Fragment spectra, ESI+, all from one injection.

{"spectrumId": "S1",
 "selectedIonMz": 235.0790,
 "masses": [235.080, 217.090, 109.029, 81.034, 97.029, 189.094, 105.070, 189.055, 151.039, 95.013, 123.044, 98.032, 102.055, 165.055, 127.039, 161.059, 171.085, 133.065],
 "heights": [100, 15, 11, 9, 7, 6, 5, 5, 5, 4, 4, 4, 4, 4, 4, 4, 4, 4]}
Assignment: By mass alone: 109.029 C6H5O2+, 105.070 C8H9+, 102.055 C4H8NO2+, 97.029 C5H5O2+, 95.013 C5H3O2+, 81.034 C5H5O+. No confident formula. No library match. Retention time: 68 s.

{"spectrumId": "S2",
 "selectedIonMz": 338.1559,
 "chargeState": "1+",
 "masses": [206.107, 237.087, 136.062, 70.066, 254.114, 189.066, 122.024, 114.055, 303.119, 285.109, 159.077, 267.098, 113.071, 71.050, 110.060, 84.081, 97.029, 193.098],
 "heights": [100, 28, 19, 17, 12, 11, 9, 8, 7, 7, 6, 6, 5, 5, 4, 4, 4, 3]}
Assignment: C12H24N3O8+; most likely C12H23N3O8 as [M+H]+. No structure assigned. Retention time: 72 s.

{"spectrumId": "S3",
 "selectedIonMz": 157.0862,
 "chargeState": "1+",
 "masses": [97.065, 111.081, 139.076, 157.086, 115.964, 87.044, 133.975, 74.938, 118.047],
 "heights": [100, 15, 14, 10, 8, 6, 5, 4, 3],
 "ann": ["C6H9O+ (loss of C2H4O2)", "C7H11O+ (loss of CH2O2)", "C8H11O2+ (loss of H2O)", "C8H13O3+ (precursor)", "", "C4H7O2+ (loss of C4H6O)", "", "", ""]}
Assignment: C8H13O3+; most likely C8H12O3 as [M+H]+. No structure assigned. Confidence 0.86. Retention time: 456 s.
Possible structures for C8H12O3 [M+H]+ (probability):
  6-(2-oxopropyl)oxan-2-one, CC(=O)CC1CCCC(=O)O1, p=0.14
  5-butanoyloxolan-2-one, CCCC(=O)C1CCC(=O)O1, p=0.08
  3-(3-oxobutyl)oxolan-2-one, CC(=O)CCC1CCOC1=O, p=0.04
  none of these, p=0.74

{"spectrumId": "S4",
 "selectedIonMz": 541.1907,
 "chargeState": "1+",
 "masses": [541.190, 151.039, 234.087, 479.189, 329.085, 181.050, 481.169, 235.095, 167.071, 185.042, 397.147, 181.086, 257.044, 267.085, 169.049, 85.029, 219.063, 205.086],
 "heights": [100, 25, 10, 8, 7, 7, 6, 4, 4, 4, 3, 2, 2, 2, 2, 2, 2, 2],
 "ann": ["C23H34NaO13+ (precursor)", "C8H7O3+", "C11H15NaO4+•", "C22H32NaO10+ (loss of CH2O3)", "C12H18NaO9+", "C9H9O4+", "C21H30NaO11+ (loss of C2H4O2)", "C11H16NaO4+", "C9H11O3+", "C6H10NaO5+", "C17H26NaO9+ (loss of C6H8O4)", "C10H13O3+", "C14H9O5+", "C11H16NaO6+", "", "C4H5O2+", "C10H12NaO4+", "C12H13O3+"]}
Assignment: C23H34NaO13+; most likely C23H34O13 as [M+Na]+. No structure assigned. This scan alone may not settle the call. Confidence 0.73. Retention time: 500 s.

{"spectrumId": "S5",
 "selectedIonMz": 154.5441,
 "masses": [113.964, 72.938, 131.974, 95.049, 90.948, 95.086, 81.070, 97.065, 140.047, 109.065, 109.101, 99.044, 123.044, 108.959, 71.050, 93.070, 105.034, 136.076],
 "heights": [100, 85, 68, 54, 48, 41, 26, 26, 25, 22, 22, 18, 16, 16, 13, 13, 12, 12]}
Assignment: No confident formula. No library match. Retention time: 561 s.

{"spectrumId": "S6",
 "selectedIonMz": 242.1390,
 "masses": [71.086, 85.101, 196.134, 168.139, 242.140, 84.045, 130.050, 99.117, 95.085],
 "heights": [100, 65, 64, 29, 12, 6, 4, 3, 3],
 "ann": ["C5H11+ (loss of C7H9NO4)", "C6H13+ (loss of C6H7NO4)", "C11H18NO2+ (loss of CH2O2)", "C10H18NO+ (loss of C2H2O3)", "C12H20NO4+ (precursor)", "C4H6NO+ (loss of C8H14O3)", "C5H8NO3+ (loss of C7H12O)", "", ""]}
Assignment: Likely CCC(C)(C)C(=O)C(=O)N1CCCC1C(=O)O (C12H19NO4, [M+H]+). Class: Carboxylic acids and derivatives. Confidence 0.84. Retention time: 635 s.
Possible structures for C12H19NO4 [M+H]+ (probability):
  CCC(C)(C)C(=O)C(=O)N1CCCC1C(=O)O, p=0.84
  none of these, p=0.16

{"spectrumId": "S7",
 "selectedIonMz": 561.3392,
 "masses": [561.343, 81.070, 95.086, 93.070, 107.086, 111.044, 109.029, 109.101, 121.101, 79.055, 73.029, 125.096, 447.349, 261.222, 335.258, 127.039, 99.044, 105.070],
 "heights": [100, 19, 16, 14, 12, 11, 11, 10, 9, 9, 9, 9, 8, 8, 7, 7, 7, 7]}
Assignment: By mass alone: 127.039 C6H7O3+, 125.096 C8H13O+, 121.101 C9H13+, 111.044 C6H7O2+, 109.101 C8H13+, 109.029 C6H5O2+, 107.086 C8H11+, 105.070 C8H9+, 99.044 C5H7O2+, 95.086 C7H11+, 93.070 C7H9+, 81.070 C6H9+, 79.055 C6H7+, 73.029 C3H5O2+. Formula candidates: C27H49N2O10+ (score 0.48, explains 95%). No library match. Retention time: 698 s.

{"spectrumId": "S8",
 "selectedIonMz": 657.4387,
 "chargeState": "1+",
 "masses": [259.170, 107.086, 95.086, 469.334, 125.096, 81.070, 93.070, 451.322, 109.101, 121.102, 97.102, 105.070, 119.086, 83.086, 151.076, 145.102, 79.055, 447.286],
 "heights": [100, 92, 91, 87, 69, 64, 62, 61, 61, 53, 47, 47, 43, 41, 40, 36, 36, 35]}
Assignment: By mass alone: 145.102 C11H13+, 125.096 C8H13O+, 121.102 C9H13+, 119.086 C9H11+, 109.101 C8H13+, 107.086 C8H11+, 105.070 C8H9+, 97.102 C7H13+, 95.086 C7H11+, 93.070 C7H9+, 83.086 C6H11+, 81.070 C6H9+, 79.055 C6H7+. Formula candidates: C39H61O8+ (score 0.32, explains 96%). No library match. Retention time: 713 s.

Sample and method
Sample origin: Solanum lycopersicum
MS platform: Q Exactive
Study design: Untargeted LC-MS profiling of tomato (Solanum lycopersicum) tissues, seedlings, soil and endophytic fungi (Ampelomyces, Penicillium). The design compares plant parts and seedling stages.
Material: Placenta
Method: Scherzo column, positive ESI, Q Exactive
Extract: methanol-water (1:1)
Data set: Tomato Endophyte Positive Mode
Keywords: Tomato, Endophyte
